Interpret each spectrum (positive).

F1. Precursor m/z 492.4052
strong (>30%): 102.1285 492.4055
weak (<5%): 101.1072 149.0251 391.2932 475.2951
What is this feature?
Ion formula probably C30H54NO4+. RT 3.9 min.

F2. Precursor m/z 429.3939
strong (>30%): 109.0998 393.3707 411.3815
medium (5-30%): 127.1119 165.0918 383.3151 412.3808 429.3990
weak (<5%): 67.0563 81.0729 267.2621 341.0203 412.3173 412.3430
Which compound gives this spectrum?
Losses from the precursor: H2O to 411.3815, 2 H2O to 393.3707. By mass alone: 127.1119 C8H15O+. RT 4.6 min.

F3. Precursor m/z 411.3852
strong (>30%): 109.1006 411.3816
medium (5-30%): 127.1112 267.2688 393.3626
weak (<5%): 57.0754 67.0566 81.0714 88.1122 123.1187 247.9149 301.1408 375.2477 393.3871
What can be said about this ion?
Ion formula probably C26H51O3+. A better scan would help confirm this. RT 4.6 min.
Annotated peaks: 109.1006: C8H13+ | 127.1112: C8H15O+ | 267.2688: C18H35O+ | 411.3816: C26H51O3+ precursor

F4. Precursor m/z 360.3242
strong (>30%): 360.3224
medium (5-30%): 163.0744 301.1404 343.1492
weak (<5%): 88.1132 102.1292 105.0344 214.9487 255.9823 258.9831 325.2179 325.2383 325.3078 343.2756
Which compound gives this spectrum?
Composition C22H43NNaO+; not identified further. Another ion of the same compound would help confirm this. RT 4.1 min.

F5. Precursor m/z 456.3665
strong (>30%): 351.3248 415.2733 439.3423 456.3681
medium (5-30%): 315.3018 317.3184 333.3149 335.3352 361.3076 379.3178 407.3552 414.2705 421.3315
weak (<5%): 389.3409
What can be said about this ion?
Ion C26H50NO5+, likely [M+NH4]+ of C26H46O5; structure open. RT 4.0 min.
Annotated peaks: 315.3018: C23H39+ | 317.3184: C23H41+ | 333.3149: C23H41O+ | 351.3248: C23H43O2+ | 361.3076: C24H41O2+ (loss of C2H9NO3) | 379.3178: C24H43O3+ (loss of C2H7NO2) | 421.3315: C26H45O4+ (loss of H2O + NH3) | 439.3423: C26H47O5+ (loss of NH3) | 456.3681: C26H50NO5+ precursor
Candidates for C26H46O5 [M+NH4]+, with the chance of each: 0.23 CCCCCCCCCCCCCCCCCC=C1CC(CO)(COC(C)=O)OC1=O | 0.77 none of these

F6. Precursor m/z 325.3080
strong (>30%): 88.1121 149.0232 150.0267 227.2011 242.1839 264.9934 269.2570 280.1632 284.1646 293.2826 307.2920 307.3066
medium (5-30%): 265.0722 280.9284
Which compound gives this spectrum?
Losses from the precursor: CH4O to 293.2826. By mass alone: 88.1121 C5H14N+. RT 4.0 min.

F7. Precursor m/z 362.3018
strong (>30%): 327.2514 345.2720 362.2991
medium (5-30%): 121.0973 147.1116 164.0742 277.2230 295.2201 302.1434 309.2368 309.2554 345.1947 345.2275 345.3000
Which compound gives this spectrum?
Tentative formulas, best first: C18H40N3O4+ (45% of fragment height). Assuming C18H40N3O4+: peaks explained: 345.2720 C18H37N2O4+, 147.1116 C6H15N2O2+, 121.0973 C4H13N2O2+. RT 4.2 min.

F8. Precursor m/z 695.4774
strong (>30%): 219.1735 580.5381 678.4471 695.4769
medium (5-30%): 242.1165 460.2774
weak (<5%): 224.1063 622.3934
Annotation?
Ion formula probably C40H63N4O6+. RT 4.0 min.
Annotated peaks: 219.1735: C15H23O+ | 242.1165: C15H16NO2+ | 460.2774: C25H38N3O5+ | 678.4471: C40H60N3O6+ (loss of NH3) | 695.4769: C40H63N4O6+ precursor

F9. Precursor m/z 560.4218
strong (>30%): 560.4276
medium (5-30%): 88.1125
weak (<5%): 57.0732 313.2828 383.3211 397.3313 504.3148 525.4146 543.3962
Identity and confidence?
Losses from the precursor: NH3 to 543.3962. By mass alone: 88.1125 C5H14N+. RT 4.6 min.

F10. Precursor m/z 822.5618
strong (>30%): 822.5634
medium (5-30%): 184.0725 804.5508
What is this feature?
Ion formula probably C46H81NO9P+. Likely class: Glycerophospholipids. RT 4.3 min.
Annotated peaks: 184.0725: C5H15NO4P+ | 804.5508: C46H79NO8P+ (loss of H2O) | 822.5634: C46H81NO9P+ precursor

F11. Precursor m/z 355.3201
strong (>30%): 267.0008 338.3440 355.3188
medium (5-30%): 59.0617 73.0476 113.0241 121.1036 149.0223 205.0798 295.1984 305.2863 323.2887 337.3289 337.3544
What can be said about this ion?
No annotation. RT 3.8 min.

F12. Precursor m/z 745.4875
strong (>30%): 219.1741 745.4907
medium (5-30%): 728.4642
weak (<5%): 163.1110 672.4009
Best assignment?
[M+NH4]+ of C44H61N3O6; best candidate, uncertain: CC(C)(C)c1cc(Cn2c(=O)n(Cc3cc(C(C)(C)C)c(O)c(C(C)(C)C)c3)c(=O)n(Cc3cc(C(C)(C)C)c(O)c(C(C)(C)C)c3)c2=O)ccc1O. Likely class: Benzene and substituted derivatives. RT 4.2 min.
Annotated peaks: 163.1110: C11H15O+ | 219.1741: C15H23O+ | 728.4642: C44H62N3O6+ (loss of NH3) | 745.4907: C44H65N4O6+ precursor
Candidates for C44H61N3O6 [M+NH4]+, with the chance of each: 0.67 CC(C)(C)c1cc(Cn2c(=O)n(Cc3cc(C(C)(C)C)c(O)c(C(C)(C)C)c3)c(=O)n(Cc3cc(C(C)(C)C)c(O)c(C(C)(C)C)c3)c2=O)ccc1O | 0.33 none of these

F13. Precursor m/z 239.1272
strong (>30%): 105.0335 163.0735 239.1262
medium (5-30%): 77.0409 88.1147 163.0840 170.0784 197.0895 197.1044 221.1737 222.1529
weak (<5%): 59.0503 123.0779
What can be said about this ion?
Ion formula probably C13H19O4+. The call may need more than this one scan. RT 4.6 min.

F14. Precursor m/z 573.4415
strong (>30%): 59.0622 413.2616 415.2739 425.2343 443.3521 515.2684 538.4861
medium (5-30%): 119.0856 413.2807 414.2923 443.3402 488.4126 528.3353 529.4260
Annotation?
By mass alone: 119.0856 C9H11+. RT 4.2 min.

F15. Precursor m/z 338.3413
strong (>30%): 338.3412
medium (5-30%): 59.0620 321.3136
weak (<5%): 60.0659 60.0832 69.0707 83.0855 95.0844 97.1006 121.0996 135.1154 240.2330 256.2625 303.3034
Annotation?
A weak lead: FA 22:1 amide, C22H43NO, [M+H]+. RT 4.1 min.
Annotated peaks: 83.0855: C6H11+ | 95.0844: C7H11+ | 97.1006: C7H13+ | 240.2330: C15H30NO+ (loss of C7H14) | 256.2625: C16H34NO+ (loss of C6H10) | 303.3034: C22H39+ (loss of H2O + NH3) | 321.3136: C22H41O+ (loss of NH3) | 338.3412: C22H44NO+ precursor

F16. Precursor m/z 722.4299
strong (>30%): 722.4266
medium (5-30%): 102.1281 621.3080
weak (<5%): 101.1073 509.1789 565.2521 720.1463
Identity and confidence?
By mass alone: 102.1281 C6H16N+, 101.1073 C5H13N2+. RT 4.6 min.

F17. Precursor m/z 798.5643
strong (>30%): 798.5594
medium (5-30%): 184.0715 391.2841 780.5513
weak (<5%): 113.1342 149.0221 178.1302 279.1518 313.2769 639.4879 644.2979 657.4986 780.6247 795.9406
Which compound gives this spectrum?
Ion C44H81NO9P+, likely [M+H]+ of C44H80NO9P; structure open. Likely class: Glycerophospholipids. RT 4.6 min.
Annotated peaks: 149.0221: C8H5O3+ | 184.0715: C9H12O4+• | 391.2841: C24H39O4+ | 639.4879: C41H68O3P+ | 780.5513: C44H79NO8P+ (loss of H2O) | 798.5594: C44H81NO9P+ precursor

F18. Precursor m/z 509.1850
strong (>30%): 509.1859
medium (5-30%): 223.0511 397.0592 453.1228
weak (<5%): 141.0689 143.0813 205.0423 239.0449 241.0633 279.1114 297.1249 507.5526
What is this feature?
Reads as metal adduct ion. RT 4.7 min.

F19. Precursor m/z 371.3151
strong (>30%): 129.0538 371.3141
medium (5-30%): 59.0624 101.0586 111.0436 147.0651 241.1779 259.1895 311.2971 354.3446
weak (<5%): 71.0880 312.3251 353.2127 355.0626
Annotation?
[M+H]+ of C22H42O4; best candidate, uncertain: Di(2-ethylhexyl) adipate, CCCCC(CC)COC(=O)CCCCC(=O)OCC(CC)CCCC. Likely class: Fatty Acyls. A better scan would help confirm this. RT 3.9 min.
Annotated peaks: 101.0586: C5H9O2+ | 111.0436: C6H7O2+ | 129.0538: C6H9O3+ | 147.0651: C6H11O4+ | 241.1779: C14H25O3+ | 259.1895: C14H27O4+ | 371.3141: C22H43O4+ precursor
Candidates for C22H42O4 [M+H]+, with the chance of each: 0.65 Di(2-ethylhexyl) adipate, CCCCC(CC)COC(=O)CCCCC(=O)OCC(CC)CCCC | 0.09 Dioctyl adipate, CCCCCCCCOC(=O)CCCCC(=O)OCCCCCCCC | 0.26 none of these

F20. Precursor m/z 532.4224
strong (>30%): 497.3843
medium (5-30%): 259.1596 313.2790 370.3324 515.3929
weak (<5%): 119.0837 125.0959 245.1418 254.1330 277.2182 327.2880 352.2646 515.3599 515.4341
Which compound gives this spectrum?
Losses from the precursor: NH3 to 515.3929, H2O + NH3 to 497.3843. RT 4.2 min.

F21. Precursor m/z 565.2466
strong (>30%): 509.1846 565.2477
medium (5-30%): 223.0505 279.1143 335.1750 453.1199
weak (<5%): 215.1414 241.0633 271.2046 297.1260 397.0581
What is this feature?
Ion formula probably C29H43O7P2+. RT 4.7 min.
Annotated peaks: 215.1414: C15H19O+ | 223.0505: C11H12O3P+ | 271.2046: C19H27O+ | 397.0581: C17H19O7P2+ | 453.1199: C21H27O7P2+ | 509.1846: C25H35O7P2+ (loss of C4H8) | 565.2477: C29H43O7P2+ precursor

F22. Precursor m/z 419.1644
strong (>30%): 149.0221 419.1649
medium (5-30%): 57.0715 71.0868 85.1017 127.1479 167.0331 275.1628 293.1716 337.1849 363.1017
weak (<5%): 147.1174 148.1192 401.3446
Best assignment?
By mass alone: 127.1479 C9H19+, 85.1017 C6H13+. RT 4.6 min.

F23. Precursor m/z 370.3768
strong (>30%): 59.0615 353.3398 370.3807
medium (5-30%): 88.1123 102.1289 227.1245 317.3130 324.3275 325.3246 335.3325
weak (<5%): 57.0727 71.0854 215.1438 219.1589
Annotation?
By mass alone: 88.1123 C5H14N+, 71.0854 C5H11+. RT 4.4 min.

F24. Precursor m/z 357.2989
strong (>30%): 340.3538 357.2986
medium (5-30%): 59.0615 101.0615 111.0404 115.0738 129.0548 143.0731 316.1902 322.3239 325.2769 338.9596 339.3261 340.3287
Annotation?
Ion formula probably C21H41O4+. A better scan would help confirm this. RT 4.1 min.

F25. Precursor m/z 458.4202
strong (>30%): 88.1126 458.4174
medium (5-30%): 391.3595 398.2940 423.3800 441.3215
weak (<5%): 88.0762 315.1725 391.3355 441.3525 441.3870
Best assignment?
Ion formula probably C27H56NO4+. A better scan would help confirm this. RT 4.2 min.
Annotated peaks: 88.1126: C5H14N+ | 423.3800: C27H51O3+ (loss of H2O + NH3) | 458.4174: C27H56NO4+ precursor
Candidates for C27H52O4 [M+NH4]+, with the chance of each: 0.25 heptacosanedioic acid, O=C(O)CCCCCCCCCCCCCCCCCCCCCCCCCC(=O)O | 0.03 2-tridecanoyloxytetradecanoic acid, CCCCCCCCCCCCC(=O)OC(CCCCCCCCCCCC)C(=O)O | 0.72 none of these

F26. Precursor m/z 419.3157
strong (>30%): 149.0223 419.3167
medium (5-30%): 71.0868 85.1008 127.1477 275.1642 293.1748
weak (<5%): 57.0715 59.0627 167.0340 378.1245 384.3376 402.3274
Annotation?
[M+H]+ of C26H42O4; probably Diisononyl phthalate, CC(C)CCCCCCOC(=O)c1ccccc1C(=O)OCCCCCCC(C)C or a near isomer. Likely class: Benzene and substituted derivatives. RT 4.4 min.
Annotated peaks: 85.1008: C6H13+ | 127.1477: C9H19+ | 149.0223: C8H5O3+ | 167.0340: C8H7O4+ | 275.1642: C17H23O3+ | 293.1748: C17H25O4+ | 419.3167: C26H43O4+ precursor
Candidates for C26H42O4 [M+H]+, with the chance of each: 0.76 Diisononyl phthalate, CC(C)CCCCCCOC(=O)c1ccccc1C(=O)OCCCCCCC(C)C | 0.08 Bis(3,5,5-trimethylhexyl) phthalate, CC(CCOC(=O)c1ccccc1C(=O)OCCC(C)CC(C)(C)C)CC(C)(C)C | 0.16 none of these

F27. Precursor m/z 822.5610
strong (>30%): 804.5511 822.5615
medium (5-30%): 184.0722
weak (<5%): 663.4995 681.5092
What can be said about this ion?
Ion C46H81NO9P+, likely [M+H]+ of C46H80NO9P; structure open. Likely class: Glycerophospholipids. RT 4.7 min.
Annotated peaks: 184.0722: C5H15NO4P+ | 681.5092: C43H69O6+ | 804.5511: C46H79NO8P+ (loss of H2O) | 822.5615: C46H81NO9P+ precursor

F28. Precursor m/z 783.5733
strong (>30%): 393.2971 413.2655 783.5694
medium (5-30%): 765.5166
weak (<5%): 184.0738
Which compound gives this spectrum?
Ion C46H80NaO8+, likely [M+Na]+ of C46H80O8; structure open. RT 4.1 min.

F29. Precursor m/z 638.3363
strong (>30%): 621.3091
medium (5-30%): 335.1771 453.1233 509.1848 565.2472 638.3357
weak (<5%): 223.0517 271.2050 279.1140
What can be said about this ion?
Ion formula probably C33H54NO7P2+. RT 4.6 min.
Annotated peaks: 453.1233: C21H27O7P2+ | 509.1848: C25H35O7P2+ | 565.2472: C29H43O7P2+ (loss of C4H11N) | 621.3091: C33H51O7P2+ (loss of NH3) | 638.3357: C33H54NO7P2+ precursor
Candidates for C33H50O7P2 [M+NH4]+, with the chance of each: 0.39 CC(C)(C)c1ccc(OP2OCC3(CO2)COP(=O)(Oc2ccc(C(C)(C)C)cc2C(C)(C)C)OC3)c(C(C)(C)C)c1 | 0.61 none of these

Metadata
Run type: pooled QC
Method: positive mode
Dataset: Metabolomics Workbench ST000753 - GNPS - Comparison of the metabolome and lipidome of wild type and mdx/mTR mice
